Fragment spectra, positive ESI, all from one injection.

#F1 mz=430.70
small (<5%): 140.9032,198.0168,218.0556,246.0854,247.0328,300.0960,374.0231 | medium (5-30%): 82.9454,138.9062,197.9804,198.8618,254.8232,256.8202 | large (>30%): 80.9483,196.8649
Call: Reads as inorganic or metal-containing ion. Retention 178 s.

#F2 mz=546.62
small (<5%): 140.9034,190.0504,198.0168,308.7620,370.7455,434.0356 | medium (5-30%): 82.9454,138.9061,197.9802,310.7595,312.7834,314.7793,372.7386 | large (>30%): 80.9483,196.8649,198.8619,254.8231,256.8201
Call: Reads as inorganic or metal-containing ion. Retention 181 s.

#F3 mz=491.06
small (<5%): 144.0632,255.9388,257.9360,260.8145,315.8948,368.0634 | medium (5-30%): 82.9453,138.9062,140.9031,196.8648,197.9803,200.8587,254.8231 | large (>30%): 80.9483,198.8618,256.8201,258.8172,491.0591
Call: Reads as inorganic or metal-containing ion. Retention 174 s.

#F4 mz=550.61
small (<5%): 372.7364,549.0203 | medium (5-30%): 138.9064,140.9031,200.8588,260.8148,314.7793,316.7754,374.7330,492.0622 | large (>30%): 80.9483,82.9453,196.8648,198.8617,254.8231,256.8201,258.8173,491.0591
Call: Reads as inorganic or metal-containing ion. Retention 181 s.

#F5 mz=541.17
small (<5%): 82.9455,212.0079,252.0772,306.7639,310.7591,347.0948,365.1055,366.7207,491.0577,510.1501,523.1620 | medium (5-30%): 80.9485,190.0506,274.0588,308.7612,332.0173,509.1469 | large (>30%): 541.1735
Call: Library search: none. No formula scored well. Retention 175 s.

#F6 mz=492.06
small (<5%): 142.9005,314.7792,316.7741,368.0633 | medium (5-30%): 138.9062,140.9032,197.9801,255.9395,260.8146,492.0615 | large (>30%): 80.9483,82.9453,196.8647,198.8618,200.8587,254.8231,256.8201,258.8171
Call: Reads as inorganic or metal-containing ion. Retention 175 s.

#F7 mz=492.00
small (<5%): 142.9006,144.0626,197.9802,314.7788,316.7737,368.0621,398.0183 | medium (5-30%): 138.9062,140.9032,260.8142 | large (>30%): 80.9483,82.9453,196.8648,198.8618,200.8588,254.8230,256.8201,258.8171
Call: Reads as inorganic or metal-containing ion. Retention 179 s.

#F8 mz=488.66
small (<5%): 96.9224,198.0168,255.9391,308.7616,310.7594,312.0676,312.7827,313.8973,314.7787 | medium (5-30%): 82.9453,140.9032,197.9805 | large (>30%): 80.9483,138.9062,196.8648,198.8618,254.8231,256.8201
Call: Reads as inorganic or metal-containing ion. Retention 179 s.

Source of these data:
Species: Theonella swinhoei
MS platform: Q Exactive
Preparation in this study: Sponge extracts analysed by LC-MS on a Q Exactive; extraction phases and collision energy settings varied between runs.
Dataset: Theonella swinhoei (white chemotype)
MassIVE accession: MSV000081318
